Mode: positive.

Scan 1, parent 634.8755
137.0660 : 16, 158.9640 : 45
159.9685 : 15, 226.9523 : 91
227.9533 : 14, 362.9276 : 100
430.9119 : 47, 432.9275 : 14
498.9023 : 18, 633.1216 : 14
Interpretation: Likely inorganic or metal-containing ion. This scan alone may not settle the call. Retention time: 12.6 min.

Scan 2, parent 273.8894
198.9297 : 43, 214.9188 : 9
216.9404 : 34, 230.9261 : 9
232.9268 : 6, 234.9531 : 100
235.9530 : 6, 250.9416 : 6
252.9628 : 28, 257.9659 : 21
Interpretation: Likely inorganic or metal-containing ion. Retention time: 13.4 min.

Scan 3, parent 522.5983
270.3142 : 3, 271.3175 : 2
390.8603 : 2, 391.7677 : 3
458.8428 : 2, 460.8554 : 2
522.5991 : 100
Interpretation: Tentative composition C36H76N+. Retention time: 11.3 min.

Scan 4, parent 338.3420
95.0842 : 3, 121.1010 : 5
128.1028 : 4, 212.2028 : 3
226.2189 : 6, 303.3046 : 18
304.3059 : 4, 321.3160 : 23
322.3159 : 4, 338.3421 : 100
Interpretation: The ion is C22H44NO+. Retention time: 11.0 min.
Annotated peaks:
- 95.0842 C7H11+
- 121.1010 C9H13+
- 212.2028 C13H26NO+ loss of C9H18
- 226.2189 C14H28NO+ loss of C8H16
- 303.3046 C22H39+ loss of H2O + NH3
- 321.3160 C22H41O+ loss of NH3
- 338.3421 C22H44NO+ precursor

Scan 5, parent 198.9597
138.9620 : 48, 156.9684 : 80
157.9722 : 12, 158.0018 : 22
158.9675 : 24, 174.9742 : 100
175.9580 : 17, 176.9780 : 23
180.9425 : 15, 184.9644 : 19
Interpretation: Likely inorganic or metal-containing ion. Retention time: 13.4 min.

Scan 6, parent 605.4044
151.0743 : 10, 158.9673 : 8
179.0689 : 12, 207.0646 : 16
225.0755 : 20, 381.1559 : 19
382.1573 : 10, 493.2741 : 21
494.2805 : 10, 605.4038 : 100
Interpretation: Ion C33H58NaO8+, likely [M+Na]+ of C33H58O8; structure open. Retention time: 11.6 min.
Annotated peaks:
- 381.1559 C17H26NaO8+
- 493.2741 C25H42NaO8+ loss of C8H16
- 605.4038 C33H58NaO8+ precursor

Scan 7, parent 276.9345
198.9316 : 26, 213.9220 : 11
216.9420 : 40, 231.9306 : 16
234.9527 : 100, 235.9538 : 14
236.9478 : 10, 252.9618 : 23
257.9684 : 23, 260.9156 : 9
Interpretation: Likely inorganic or metal-containing ion. Retention time: 12.9 min.

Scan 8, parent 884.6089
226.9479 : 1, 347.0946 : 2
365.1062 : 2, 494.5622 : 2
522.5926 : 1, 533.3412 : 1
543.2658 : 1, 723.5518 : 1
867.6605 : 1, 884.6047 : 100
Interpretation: Tentative composition C46H87NNaO13+. Retention time: 11.5 min.
Annotated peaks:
- 494.5622 C34H72N+
- 522.5926 C36H76N+
- 533.3412 C29H50NaO7+
- 884.6047 C46H87NNaO13+ precursor

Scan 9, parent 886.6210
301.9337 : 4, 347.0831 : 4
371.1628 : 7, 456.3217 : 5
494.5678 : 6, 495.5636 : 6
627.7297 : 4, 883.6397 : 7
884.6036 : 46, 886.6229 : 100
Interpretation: The ion is C46H89NNaO13+. This ion alone may not settle the call. Retention time: 11.8 min.

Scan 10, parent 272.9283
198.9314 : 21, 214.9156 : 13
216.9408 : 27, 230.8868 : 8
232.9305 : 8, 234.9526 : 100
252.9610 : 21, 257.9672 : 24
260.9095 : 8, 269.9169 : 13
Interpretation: Likely inorganic or metal-containing ion. This scan alone may not settle the call. Retention time: 13.3 min.

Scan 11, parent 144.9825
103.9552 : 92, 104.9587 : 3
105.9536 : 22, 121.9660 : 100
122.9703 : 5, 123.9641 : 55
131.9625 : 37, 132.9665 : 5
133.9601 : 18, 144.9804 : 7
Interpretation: Likely inorganic or metal-containing ion. Retention time: 12.3 min.

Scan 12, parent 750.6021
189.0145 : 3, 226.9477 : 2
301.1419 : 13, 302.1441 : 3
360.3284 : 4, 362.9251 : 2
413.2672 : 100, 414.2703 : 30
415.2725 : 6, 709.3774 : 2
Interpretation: Tentative formulas, best first: C41H85NO8P+ (83% of fragment height). Retention time: 11.1 min.

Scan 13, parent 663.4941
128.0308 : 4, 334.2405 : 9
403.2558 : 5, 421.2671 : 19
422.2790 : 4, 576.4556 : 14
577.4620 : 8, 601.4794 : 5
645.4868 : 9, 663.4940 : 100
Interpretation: Tentatively Topostin D (D640), CCCCCCCCCCCCCC(CC(=O)NCC(=O)NC(CO)C(=O)O)OC(=O)CCCCCCCCCCCC(C)C or a related isomer (C36H68N2O7, [M+Na]+). Likely class: Carboxylic acids and derivatives. Retention time: 12.4 min.
Candidates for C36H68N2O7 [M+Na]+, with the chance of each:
- CC(C)CCCCCCCCCCCC(=O)OC(CCCCCCCCCCC(C)C)CC(=O)NCC(=O)NC(CO)C(=O)O: 0.30
- Topostin D (D640), CCCCCCCCCCCCCC(CC(=O)NCC(=O)NC(CO)C(=O)O)OC(=O)CCCCCCCCCCCC(C)C: 0.11
- NAGlySer 15:0/16:0, CCCCCCCCCCCCCCC(=O)OC(CCCCCCCC)CCCCCCC(=O)NCC(=O)NC(CO)C(=O)O: 0.04
- CC(C)CCCCCCCCCCCC(CC(=O)NCC(=O)NC(CO)C(=O)O)OC(=O)CCCCCCCCCCC(C)C (in silico): 0.03
- other: 0.52
Annotated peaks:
- 128.0308 C3H7NNaO3+
- 334.2405 C20H32NO3+
- 403.2558 C21H36N2NaO4+
- 421.2671 C21H38N2NaO5+
- 576.4556 C33H63NNaO5+ loss of C3H5NO2
- 645.4868 C36H66N2NaO6+ loss of H2O
- 663.4940 C36H68N2NaO7+ precursor

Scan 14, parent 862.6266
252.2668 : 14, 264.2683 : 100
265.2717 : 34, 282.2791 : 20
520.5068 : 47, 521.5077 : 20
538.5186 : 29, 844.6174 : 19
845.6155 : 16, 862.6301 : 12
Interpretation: Tentatively the lipid Hex2Cer 34:1;O2 (C46H87NO13, [M+H]+). Retention time: 11.5 min.
Annotated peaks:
- 252.2668 C17H34N+
- 264.2683 C18H34N+
- 282.2791 C18H36NO+
- 520.5068 C34H66NO2+
- 538.5186 C34H68NO3+
- 844.6174 C46H86NO12+ loss of H2O
- 862.6301 C46H88NO13+ precursor

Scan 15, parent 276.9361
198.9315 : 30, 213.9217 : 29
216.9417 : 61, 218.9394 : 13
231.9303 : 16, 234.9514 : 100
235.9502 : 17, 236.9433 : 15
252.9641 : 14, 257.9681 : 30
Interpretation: Likely inorganic or metal-containing ion. Retention time: 13.3 min.

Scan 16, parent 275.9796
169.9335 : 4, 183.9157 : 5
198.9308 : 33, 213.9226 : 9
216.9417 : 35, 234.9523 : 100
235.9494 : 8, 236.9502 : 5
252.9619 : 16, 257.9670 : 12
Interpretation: Likely inorganic or metal-containing ion. Retention time: 13.1 min.

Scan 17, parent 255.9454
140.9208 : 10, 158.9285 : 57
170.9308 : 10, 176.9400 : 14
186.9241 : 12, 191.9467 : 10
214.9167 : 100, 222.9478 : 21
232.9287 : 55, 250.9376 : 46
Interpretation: Likely inorganic or metal-containing ion. This scan alone may not settle the call. Retention time: 12.7 min.

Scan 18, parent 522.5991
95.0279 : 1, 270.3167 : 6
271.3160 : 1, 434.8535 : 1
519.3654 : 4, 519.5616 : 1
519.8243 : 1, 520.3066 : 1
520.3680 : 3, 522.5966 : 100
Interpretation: Tentative composition C36H76N+. This scan alone may not settle the call. Retention time: 11.9 min.

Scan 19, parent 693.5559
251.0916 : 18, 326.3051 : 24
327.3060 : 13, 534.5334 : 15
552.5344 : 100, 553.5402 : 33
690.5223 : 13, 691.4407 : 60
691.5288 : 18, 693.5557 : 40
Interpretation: Ion C37H78N2O7P+, likely [M+H]+ of C37H77N2O7P; structure open. Likely class: Organic phosphoric acids and derivatives. This scan alone may not settle the call. Retention time: 11.7 min.
Annotated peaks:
- 326.3051 C20H40NO2+
- 327.3060 C24H39+
- 552.5344 C35H70NO3+ loss of C2H8NO4P
- 693.5557 C37H78N2O7P+ precursor

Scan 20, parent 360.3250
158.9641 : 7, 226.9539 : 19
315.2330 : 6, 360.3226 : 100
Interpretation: The ion is C22H43NNaO+. This ion alone may not settle the call. Retention time: 11.1 min.

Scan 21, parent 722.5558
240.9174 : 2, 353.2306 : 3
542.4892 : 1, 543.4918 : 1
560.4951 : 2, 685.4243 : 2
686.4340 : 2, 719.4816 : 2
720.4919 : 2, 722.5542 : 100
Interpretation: The ion is C40H77NNaO8+. This ion alone may not settle the call. Retention time: 12.1 min.

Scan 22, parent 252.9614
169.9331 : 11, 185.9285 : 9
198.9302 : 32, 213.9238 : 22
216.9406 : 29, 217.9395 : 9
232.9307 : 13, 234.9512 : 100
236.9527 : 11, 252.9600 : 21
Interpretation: Losses from the precursor: H2O to 234.9512, 2 H2O to 216.9406, 3 H2O to 198.9302. Retention time: 13.1 min.

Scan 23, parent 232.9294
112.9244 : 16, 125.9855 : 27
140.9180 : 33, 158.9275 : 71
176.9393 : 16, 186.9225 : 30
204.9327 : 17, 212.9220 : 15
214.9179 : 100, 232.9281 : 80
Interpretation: Likely inorganic or metal-containing ion. Retention time: 12.7 min.

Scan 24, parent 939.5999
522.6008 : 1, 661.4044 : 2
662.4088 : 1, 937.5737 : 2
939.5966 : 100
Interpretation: Tentative composition C56H84NaO10+. This scan alone may not settle the call. Retention time: 11.5 min.

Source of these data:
Instrument: maXis
This injection: time: baseline (visit 1); method: C18 reversed-phase UPLC, maXis Q-TOF, positive ESI; clinical group: chronic periodontitis
Study: Periodontitis
Accession: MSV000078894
